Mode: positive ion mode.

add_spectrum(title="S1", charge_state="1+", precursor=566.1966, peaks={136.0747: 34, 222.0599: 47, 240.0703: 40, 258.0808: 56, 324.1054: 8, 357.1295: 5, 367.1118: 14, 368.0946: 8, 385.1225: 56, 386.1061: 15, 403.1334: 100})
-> Tentative formulas, best first: C28H33NNaO10+ (94% of fragment height); C23H37NO13P+ (97% of fragment height). If right, neutral C28H33NO10, [M+Na]+. Under C28H33NNaO10+: main product ions: 403.1334 C19H24NaO8+, 385.1225 C19H22NaO7+, 258.0808 C7H16NO9+, 222.0599 C7H12NO7+. RT = 3.0 min

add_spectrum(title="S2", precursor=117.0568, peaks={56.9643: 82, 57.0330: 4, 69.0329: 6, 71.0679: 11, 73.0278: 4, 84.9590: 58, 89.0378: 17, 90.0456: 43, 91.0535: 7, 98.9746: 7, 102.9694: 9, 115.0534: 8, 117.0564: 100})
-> Neutral losses: HCN to 90.0456. Low-mass fragments fit 89.0378 C7H5+. RT = 3.0 min

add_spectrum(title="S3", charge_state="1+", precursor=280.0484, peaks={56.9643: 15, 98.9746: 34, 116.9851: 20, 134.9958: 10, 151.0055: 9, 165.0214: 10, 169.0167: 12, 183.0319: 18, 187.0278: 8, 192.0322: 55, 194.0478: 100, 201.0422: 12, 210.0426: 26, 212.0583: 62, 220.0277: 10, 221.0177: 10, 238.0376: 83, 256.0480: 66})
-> Reads as calcium adduct ion (CaC11H14NO5+). RT = 3.0 min

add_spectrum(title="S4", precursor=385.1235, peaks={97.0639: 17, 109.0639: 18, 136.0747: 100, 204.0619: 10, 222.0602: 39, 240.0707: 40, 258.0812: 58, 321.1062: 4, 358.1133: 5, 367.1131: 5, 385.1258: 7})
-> Low-mass fragments fit 136.0747 C8H10NO+, 109.0639 C7H9O+, 97.0639 C6H9O+. Tentative formulas, best first: C17H25N2O4S2+ (89% of fragment height). RT = 3.0 min

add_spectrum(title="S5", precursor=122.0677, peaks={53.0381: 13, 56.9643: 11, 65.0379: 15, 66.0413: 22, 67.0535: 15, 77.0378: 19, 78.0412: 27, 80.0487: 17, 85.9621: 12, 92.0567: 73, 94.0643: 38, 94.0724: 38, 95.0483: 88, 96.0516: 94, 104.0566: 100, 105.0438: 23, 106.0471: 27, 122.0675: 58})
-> Neutral losses: H2O to 104.0566, CO to 94.0724, CH2O to 92.0567. Composition C8H9O+; not identified further. What was isolated is the M+1 isotope of that ion. RT = 3.1 min

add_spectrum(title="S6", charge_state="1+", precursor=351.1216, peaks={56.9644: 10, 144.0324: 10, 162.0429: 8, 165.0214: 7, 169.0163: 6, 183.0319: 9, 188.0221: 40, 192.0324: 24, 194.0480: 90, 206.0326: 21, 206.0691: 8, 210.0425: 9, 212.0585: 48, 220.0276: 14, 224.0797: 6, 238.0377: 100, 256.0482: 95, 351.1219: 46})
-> Reads as metal adduct ion. RT = 3.1 min

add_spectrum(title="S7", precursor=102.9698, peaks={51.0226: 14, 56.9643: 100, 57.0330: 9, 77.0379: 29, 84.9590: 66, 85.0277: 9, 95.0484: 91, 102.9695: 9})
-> Neutral losses: H2O to 84.9590, CH2O2 to 56.9643. RT = 3.1 min

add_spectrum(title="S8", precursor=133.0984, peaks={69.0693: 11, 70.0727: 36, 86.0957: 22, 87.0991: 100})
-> Low-mass fragments fit 86.0957 C5H12N+, 69.0693 C5H9+. RT = 3.1 min

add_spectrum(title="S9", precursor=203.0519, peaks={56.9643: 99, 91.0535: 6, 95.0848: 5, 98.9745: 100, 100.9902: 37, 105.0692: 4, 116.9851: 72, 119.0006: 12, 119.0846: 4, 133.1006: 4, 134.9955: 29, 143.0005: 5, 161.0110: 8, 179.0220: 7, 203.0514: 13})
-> Tentative composition C6H12NaO6+. This spectrum alone may not be enough to confirm it. Much of the strong signal is not assigned to this ion. RT = 3.1 min

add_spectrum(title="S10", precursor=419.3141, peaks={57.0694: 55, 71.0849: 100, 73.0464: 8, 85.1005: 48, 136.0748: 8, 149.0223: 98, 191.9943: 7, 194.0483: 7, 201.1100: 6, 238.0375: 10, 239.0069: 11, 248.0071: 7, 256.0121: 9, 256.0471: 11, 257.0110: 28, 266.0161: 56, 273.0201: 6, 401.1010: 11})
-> Ion C26H43O4+, likely [M+H]+ of C26H42O4; structure open. This scan alone may not settle the call. RT = 3.1 min.
Possible structures for C26H42O4 [M+H]+ (probability): Maxacalcitol, C=C1C(=CC=C2CCCC3(C)C2CCC3C(C)OCCC(C)(C)O)CC(O)CC1O (0.27); Diisononyl phthalate, CC(C)CCCCCCOC(=O)c1ccccc1C(=O)OCCCCCCC(C)C (0.07); Octyl decyl phthalate, CCCCCCCCCCOC(=O)c1ccccc1C(=O)OCCCCCCCC (0.06); Dinonyl phthalate, CCCCCCCCCOC(=O)c1ccccc1C(=O)OCCCCCCCCC (0.03); none of these (0.57)

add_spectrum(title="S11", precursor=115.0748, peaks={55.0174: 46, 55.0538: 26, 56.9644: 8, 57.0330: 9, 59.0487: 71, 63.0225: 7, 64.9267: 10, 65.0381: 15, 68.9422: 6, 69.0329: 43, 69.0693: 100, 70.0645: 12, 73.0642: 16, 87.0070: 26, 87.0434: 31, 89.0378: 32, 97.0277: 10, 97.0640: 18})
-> Neutral losses: C2H4 to 87.0434, CH2O2 to 69.0693, C2H6O to 69.0329, C2H4O2 to 55.0538. Low-mass fragments fit 87.0434 C4H7O2+, 69.0693 C5H9+, 69.0329 C4H5O+, 59.0487 C3H7O+, 55.0174 C3H3O+. RT = 3.1 min

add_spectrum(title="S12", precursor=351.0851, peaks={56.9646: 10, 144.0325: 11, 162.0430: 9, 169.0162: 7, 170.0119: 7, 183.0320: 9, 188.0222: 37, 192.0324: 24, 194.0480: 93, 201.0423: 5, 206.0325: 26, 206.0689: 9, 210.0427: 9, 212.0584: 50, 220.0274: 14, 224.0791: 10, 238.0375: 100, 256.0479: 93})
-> Reads as metal adduct ion. RT = 3.1 min

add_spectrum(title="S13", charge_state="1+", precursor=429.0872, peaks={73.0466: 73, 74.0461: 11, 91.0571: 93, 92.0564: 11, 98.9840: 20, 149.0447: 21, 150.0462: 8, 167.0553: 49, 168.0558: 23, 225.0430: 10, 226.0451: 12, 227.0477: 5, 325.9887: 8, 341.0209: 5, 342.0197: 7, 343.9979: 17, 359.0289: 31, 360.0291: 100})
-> Reads as siloxane background ion. This scan alone may not settle the call. RT = 3.1 min

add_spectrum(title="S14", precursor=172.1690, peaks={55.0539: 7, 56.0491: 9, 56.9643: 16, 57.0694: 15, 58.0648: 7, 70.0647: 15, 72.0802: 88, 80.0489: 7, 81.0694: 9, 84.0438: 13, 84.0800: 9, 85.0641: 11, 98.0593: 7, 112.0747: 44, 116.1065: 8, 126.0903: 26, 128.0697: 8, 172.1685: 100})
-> Fragments: 72.0802 C4H10N+, 70.0647 C4H8N+, 57.0694 C4H9+. Likely 1,2,2,6,6-Pentamethylpiperidin-4-ol, CN1C(C)(C)CC(O)CC1(C)C (C10H21NO, [M+H]+). RT = 3.1 min.
Possible structures for C10H21NO [M+H]+ (probability): 1,2,2,6,6-Pentamethylpiperidin-4-ol, CN1C(C)(C)CC(O)CC1(C)C (0.79); 1,2,4,6,6-pentamethylpiperidin-2-ol, CC1CC(C)(C)N(C)C(C)(O)C1 (0.04); 1,2,2,5,6-pentamethylpiperidin-4-ol, CC1C(O)CC(C)(C)N(C)C1C (0.03); none of these (0.14)

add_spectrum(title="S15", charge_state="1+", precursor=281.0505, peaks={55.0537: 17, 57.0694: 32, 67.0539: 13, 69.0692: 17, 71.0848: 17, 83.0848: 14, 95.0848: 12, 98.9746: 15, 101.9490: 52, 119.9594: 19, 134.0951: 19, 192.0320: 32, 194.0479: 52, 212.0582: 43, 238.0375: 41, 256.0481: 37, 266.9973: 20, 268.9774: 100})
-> Reads as metal adduct ion. RT = 3.1 min

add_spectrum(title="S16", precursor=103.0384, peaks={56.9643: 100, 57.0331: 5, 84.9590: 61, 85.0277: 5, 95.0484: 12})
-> Tentative composition C4H7O3+. This spectrum alone may not be enough to confirm it. Much of the strong signal is not assigned to this ion. RT = 3.1 min

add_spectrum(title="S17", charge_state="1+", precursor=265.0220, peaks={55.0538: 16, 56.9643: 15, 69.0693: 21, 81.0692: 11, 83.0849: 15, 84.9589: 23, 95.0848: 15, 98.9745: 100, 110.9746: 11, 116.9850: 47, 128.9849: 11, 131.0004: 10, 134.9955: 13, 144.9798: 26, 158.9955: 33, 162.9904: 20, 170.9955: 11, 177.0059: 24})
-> Neutral losses: C6H12O6 to 84.9589. Low-mass fragments fit 55.0538 C4H7+. RT = 3.1 min

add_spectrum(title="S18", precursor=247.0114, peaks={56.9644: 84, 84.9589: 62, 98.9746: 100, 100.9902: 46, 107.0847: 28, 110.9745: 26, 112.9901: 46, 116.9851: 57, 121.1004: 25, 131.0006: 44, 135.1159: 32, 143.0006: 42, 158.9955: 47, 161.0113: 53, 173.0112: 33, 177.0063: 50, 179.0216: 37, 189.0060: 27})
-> Reads as calcium adduct ion (CaC7H11O7+). RT = 3.1 min

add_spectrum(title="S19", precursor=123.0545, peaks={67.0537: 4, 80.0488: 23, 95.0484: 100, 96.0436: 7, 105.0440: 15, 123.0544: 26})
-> Neutral losses: H2O to 105.0440, HNCO to 80.0488. Fragment formulas: 105.0440 C6H5N2+, 96.0436 C5H6NO+, 80.0488 C5H6N+. Composition C6H7N2O+; not identified further. RT = 3.1 min

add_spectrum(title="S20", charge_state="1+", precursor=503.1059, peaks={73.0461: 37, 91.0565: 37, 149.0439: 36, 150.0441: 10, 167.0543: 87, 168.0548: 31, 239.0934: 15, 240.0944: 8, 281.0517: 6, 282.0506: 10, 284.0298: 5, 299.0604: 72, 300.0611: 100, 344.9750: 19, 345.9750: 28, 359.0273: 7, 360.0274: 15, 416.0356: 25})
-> Reads as siloxane background ion. RT = 3.1 min

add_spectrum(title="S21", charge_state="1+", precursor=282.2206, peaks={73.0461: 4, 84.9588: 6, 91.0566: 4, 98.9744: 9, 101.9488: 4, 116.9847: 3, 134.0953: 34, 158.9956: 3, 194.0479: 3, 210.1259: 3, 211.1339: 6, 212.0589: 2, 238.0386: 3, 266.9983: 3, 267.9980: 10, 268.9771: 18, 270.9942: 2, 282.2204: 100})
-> Fragments: 210.1259 C15H16N+, 134.0953 C9H12N+. Tentative composition C20H28N+. RT = 3.2 min

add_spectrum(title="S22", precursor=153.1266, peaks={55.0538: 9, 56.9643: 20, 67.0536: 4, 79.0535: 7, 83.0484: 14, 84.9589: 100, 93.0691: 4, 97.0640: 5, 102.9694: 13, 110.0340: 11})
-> Fragment formulas: 97.0640 C6H9O+, 83.0484 C5H7O+, 79.0535 C6H7+, 55.0538 C4H7+. Ion C10H17O+, likely [M+H]+ of C10H16O; structure open. Much of the strong signal is not assigned to this ion. RT = 3.2 min

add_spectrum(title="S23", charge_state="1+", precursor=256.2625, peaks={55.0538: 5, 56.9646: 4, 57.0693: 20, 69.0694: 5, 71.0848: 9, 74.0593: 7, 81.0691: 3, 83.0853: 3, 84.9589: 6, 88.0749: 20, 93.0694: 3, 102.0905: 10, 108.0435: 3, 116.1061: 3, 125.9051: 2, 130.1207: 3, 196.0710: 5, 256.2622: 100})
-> Main product ions: 88.0749 C4H10NO+, 57.0693 C4H9+. Likely Palmitamide, CCCCCCCCCCCCCCCC(N)=O or a close isomer (C16H33NO, [M+H]+). RT = 3.2 min.
Possible structures for C16H33NO [M+H]+ (probability): Palmitamide, CCCCCCCCCCCCCCCC(N)=O (0.84); none of these (0.16)

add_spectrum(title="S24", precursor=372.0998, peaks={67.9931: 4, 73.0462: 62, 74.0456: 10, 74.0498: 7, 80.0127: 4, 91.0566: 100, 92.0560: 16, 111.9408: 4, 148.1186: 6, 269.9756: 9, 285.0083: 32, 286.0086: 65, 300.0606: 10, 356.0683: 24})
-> Reads as siloxane background ion. This scan alone may not settle the call. RT = 3.2 min

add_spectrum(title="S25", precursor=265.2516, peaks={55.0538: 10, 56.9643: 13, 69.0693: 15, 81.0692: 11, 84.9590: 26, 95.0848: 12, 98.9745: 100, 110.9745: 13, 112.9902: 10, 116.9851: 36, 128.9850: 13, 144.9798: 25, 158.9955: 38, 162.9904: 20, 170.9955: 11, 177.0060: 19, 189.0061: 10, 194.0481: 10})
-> Fragment formulas: 95.0848 C7H11+, 69.0693 C5H9+. Composition C18H33O+; not identified further. Much of the strong signal is not assigned to this ion. RT = 3.2 min

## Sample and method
Source: Homo sapiens
Acquired on: Orbitrap Fusion Lumos
Preparation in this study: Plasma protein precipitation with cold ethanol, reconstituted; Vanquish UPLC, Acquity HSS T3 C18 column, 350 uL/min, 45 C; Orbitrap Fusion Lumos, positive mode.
This injection: group: suite 1 material A; method: C18 HSS T3, positive mode; material: plasma (NIST RM 8231 suite); extract: cold ethanol protein precipitation
Study: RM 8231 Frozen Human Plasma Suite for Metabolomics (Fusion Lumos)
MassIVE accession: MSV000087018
